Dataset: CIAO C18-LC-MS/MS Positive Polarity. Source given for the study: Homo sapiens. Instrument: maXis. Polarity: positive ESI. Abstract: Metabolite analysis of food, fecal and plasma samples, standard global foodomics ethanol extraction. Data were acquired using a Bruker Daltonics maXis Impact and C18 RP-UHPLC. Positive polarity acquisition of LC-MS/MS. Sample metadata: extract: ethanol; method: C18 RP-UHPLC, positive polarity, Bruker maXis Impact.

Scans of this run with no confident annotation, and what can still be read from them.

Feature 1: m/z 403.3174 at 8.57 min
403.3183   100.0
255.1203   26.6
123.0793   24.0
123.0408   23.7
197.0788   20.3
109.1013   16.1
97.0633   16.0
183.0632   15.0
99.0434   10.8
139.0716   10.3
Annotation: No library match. No confident formula. Low-mass fragments fit 109.1013 C8H13+.

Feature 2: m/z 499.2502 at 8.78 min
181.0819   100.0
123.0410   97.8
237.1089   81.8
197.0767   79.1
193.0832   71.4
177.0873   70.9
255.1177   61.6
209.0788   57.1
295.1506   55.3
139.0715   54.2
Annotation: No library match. No confident formula.

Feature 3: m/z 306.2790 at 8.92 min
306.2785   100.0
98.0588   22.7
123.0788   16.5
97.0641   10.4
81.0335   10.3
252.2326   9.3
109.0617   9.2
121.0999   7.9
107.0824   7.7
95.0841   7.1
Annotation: Tentatively the lipid FA 16:3 amide of isobutylamine (C20H35NO, [M+H]+).

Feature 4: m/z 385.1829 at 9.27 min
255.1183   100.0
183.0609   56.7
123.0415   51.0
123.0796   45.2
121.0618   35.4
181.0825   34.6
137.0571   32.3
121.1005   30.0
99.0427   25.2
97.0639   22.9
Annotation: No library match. No confident formula. Low-mass fragments fit 121.1005 C9H13+.

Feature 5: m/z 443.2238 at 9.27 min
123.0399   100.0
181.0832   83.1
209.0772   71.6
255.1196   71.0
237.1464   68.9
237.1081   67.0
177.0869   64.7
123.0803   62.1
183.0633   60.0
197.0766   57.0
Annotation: Ion C20H36NaO9+, likely [M+Na]+ of C20H36O9; structure open.
Peak assignments: 237.1464 C14H21O3+; 183.0633 C9H11O4+; 177.0869 C9H14NaO2+

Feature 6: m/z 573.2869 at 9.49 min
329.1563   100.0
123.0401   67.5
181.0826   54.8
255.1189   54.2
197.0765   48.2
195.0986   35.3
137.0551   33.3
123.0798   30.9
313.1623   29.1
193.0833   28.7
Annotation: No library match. No confident formula.

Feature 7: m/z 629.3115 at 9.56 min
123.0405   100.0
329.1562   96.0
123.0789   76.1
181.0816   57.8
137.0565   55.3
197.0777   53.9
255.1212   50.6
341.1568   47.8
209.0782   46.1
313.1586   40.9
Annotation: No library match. Ranked ion formulas (unconfirmed): C29H50NaO13+ (95% of fragment height).

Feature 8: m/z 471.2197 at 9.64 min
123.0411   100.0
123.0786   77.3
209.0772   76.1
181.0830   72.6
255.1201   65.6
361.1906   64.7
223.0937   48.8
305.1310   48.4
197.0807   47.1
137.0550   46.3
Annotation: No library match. No confident formula.

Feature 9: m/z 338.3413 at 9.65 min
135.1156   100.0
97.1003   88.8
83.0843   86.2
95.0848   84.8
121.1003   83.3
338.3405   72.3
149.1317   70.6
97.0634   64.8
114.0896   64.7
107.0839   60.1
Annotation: Ion C22H44NO+, likely [M+H]+ of C22H43NO; structure open.
Peak assignments: 338.3405 precursor; 149.1317 C11H17+ (C11H27NO lost); 135.1156 C10H15+; 121.1003 C9H13+; 114.0896 C6H12NO+; 107.0839 C8H11+; 97.1003 C7H13+; 97.0634 C6H9O+; 95.0848 C7H11+; 83.0843 C6H11+

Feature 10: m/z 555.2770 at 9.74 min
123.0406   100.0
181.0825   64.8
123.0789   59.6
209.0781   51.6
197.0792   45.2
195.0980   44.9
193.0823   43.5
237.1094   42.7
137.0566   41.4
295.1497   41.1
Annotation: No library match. No confident formula.

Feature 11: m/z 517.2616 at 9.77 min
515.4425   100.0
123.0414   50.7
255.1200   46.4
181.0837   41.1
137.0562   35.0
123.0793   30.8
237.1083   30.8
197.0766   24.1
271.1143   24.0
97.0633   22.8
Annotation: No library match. No confident formula.

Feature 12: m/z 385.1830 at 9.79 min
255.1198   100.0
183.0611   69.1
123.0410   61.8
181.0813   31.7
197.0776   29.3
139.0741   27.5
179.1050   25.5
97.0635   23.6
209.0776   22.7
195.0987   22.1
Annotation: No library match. Ranked ion formulas (unconfirmed): C17H30NaO8+ (96% of fragment height).

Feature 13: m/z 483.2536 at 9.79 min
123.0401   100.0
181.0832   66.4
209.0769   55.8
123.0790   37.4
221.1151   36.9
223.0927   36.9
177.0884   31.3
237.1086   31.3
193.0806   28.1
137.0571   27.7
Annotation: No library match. No confident formula.

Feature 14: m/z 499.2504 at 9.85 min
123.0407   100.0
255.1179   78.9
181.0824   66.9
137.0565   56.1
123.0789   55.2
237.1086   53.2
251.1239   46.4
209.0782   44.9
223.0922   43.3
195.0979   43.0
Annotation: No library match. Ranked ion formulas (unconfirmed): C23H40NaO10+ (92% of fragment height).

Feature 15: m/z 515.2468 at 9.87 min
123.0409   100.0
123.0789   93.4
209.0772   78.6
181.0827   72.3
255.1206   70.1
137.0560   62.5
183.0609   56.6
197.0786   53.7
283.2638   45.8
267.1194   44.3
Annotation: Best ion formula, uncertain: C21H35N6O9+. The call may need more than this one scan.

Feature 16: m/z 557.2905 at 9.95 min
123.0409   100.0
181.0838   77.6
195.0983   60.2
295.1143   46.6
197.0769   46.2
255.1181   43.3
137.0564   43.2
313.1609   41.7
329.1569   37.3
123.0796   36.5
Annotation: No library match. Ranked ion formulas (unconfirmed): C26H46NaO11+ (100% of fragment height).

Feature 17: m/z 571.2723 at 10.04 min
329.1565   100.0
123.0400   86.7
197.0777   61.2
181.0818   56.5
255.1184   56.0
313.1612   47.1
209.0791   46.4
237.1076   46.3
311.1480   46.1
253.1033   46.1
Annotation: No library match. No confident formula.

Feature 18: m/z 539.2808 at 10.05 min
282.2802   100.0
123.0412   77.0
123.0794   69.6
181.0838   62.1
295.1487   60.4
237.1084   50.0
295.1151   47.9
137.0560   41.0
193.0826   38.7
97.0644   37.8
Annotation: Best ion formula, uncertain: C24H39N6O8+. The call may need more than this one scan.
Ranked candidates for C24H38N6O8 [M+H]+: CC(C)C(NC(=O)C1CCCN1C(=O)CNC(=O)C1CC(O)CN1C(=O)C1CCCN1C(=O)CN)C(=O)O (in silico) 13%; not listed 87%
Peak assignments: 193.0826 C7H9N6O+; 97.0644 C6H9O+

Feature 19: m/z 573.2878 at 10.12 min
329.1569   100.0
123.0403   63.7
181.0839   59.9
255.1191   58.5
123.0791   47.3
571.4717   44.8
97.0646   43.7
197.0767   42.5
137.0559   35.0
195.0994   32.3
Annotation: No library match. No confident formula. Low-mass fragments fit 97.0646 C6H9O+.

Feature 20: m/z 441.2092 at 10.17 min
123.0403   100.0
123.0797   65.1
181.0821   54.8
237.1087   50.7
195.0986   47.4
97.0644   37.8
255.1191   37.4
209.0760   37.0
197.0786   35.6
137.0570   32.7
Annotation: Ion C20H34NaO9+, likely [M+Na]+ of C20H34O9; structure open. A better scan would help confirm this.
Peak assignments: 195.0986 C9H16NaO3+; 97.0644 C6H9O+

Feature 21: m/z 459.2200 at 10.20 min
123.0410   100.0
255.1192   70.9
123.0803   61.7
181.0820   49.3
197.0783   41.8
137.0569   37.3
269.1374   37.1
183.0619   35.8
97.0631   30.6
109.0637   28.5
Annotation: Best ion formula, uncertain: C20H36NaO10+. Another ion of the same compound would help confirm this.
Peak assignments: 269.1374 C14H21O5+ (C6H15NaO5 lost); 183.0619 C7H12NaO4+; 109.0637 C7H9O+; 97.0631 C6H9O+

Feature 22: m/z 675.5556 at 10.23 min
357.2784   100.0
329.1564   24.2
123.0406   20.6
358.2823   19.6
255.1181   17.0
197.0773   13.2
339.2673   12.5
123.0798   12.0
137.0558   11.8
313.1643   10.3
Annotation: Ion C42H75O6+, likely [M+H]+ of C42H74O6; structure open. Class: Steroids and steroid derivatives. A better scan would help confirm this.
Ranked candidates for C42H74O6 [M+H]+: CCCCCCC(O)CCCCCCCCCCC(=O)OC1CCC2(C)C(CCC3C2CC(O)C2(C)C(C(C)CCC(=O)O)CCC32)C1 (in silico) 7%; CCCCCCC(O)CCCCCCCCCCC(=O)OC1CCC2(C)C(C1)CC(O)C1C2CCC2(C)C(C(C)CCC(=O)O)CCC12 (in silico) 5%; not listed 88%
Peak assignments: 357.2784 C24H37O2+; 339.2673 C24H35O+

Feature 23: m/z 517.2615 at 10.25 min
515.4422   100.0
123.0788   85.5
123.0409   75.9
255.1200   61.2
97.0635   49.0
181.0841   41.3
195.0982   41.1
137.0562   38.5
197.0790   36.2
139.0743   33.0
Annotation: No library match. No confident formula.

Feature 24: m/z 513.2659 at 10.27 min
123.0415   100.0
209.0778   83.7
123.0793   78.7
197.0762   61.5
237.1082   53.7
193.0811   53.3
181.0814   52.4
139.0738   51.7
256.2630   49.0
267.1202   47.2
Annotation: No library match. Ranked ion formulas (unconfirmed): C24H42NaO10+ (95% of fragment height).

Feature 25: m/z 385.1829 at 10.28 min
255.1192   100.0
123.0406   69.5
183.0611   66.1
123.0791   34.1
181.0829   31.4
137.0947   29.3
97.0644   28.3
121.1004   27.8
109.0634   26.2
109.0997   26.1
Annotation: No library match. Ranked ion formulas (unconfirmed): C17H30NaO8+ (96% of fragment height). Low-mass fragments fit 121.1004 C9H13+, 109.0997 C8H13+, 97.0644 C6H9O+.

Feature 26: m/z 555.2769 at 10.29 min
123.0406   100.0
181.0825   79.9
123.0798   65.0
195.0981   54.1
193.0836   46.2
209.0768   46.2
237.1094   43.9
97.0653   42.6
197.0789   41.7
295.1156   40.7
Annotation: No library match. No confident formula.

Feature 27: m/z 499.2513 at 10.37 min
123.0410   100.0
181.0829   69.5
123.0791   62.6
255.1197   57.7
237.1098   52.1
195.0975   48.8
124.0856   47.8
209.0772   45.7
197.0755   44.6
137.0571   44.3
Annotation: Best ion formula, uncertain: C23H40NaO10+.
Peak assignments: 195.0975 C9H16NaO3+

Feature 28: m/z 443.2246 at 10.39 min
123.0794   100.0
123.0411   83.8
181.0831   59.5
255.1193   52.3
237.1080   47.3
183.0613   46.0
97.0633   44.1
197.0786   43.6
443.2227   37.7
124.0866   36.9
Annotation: Ion C20H36NaO9+, likely [M+Na]+ of C20H36O9; structure open.
Peak assignments: 443.2227 precursor; 183.0613 C7H12NaO4+; 97.0633 C6H9O+

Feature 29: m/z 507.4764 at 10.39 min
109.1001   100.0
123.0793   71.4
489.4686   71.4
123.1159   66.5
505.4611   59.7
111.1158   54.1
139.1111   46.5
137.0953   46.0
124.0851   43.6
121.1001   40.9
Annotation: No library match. No confident formula. Low-mass fragments fit 139.1111 C9H15O+, 137.0953 C9H13O+, 124.0851 C6H10N3+, 123.1159 C9H15+, 121.1001 C9H13+, 111.1158 C8H15+, 109.1001 C8H13+.

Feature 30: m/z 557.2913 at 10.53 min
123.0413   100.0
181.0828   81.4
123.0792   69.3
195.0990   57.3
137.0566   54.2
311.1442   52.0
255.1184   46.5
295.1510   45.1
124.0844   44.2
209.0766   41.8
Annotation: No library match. Ranked ion formulas (unconfirmed): C26H46NaO11+ (100% of fragment height).

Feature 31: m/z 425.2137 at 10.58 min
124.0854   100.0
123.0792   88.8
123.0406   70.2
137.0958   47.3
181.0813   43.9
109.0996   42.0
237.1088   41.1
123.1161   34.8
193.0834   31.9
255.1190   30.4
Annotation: Ion C20H34NaO8+, likely [M+Na]+ of C20H34O8; structure open. A better scan would help confirm this.
Peak assignments: 193.0834 C11H13O3+; 137.0958 C9H13O+; 123.1161 C9H15+; 109.0996 C8H13+

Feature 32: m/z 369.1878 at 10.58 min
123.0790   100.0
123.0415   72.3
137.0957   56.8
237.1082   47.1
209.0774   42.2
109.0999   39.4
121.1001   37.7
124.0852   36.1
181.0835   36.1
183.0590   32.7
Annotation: Best ion formula, uncertain: C19H29O7+. The call may need more than this one scan.
Peak assignments: 137.0957 C9H13O+; 121.1001 C9H13+; 109.0999 C8H13+

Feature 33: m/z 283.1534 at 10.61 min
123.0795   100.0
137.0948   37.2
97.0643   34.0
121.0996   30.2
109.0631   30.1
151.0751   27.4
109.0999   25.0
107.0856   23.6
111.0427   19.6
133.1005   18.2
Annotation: [M+H]+ of C15H22O5, probably artemisinin, CC1CCC2C(C)C(=O)OC3OC4(C)CCC1C32OO4.
Ranked candidates for C15H22O5 [M+H]+: artemisinin, CC1CCC2C(C)C(=O)OC3OC4(C)CCC1C32OO4 70%; CC1CCC2CC(=O)OC3(C)OC4(C)CCC1C23OO4 5%; CC1CCC23OOC(C)(O2)C2OC3(C1)C(C)C(=O)C2C 4%; CC1COC2OC3(C)CCC4C(C)C(=O)CC1C24OO3 3%; not listed 18%
Peak assignments: 151.0751 C9H11O2+ (C6H12O3 lost); 137.0948 C9H13O+ (C6H10O4 lost); 133.1005 C10H13+ (C5H10O5 lost); 121.0996 C9H13+ (C6H10O5 lost); 111.0427 C6H7O2+ (C9H16O3 lost); 109.0999 C8H13+ (C7H10O5 lost); 109.0631 C7H9O+ (C8H14O4 lost); 107.0856 C8H11+ (C7H12O5 lost); 97.0643 C6H9O+ (C9H14O4 lost)

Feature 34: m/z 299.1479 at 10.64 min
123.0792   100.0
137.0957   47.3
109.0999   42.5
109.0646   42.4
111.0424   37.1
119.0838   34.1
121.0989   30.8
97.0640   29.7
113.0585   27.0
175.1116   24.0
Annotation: Best ion formula, uncertain: C15H23O6+.
Peak assignments: 137.0957 C9H13O+ (C6H10O5 lost); 119.0838 C9H11+ (C6H12O6 lost); 113.0585 C6H9O2+ (C9H14O4 lost); 111.0424 C6H7O2+ (C9H16O4 lost); 109.0999 C8H13+ (C7H10O6 lost); 109.0646 C7H9O+ (C8H14O5 lost); 97.0640 C6H9O+
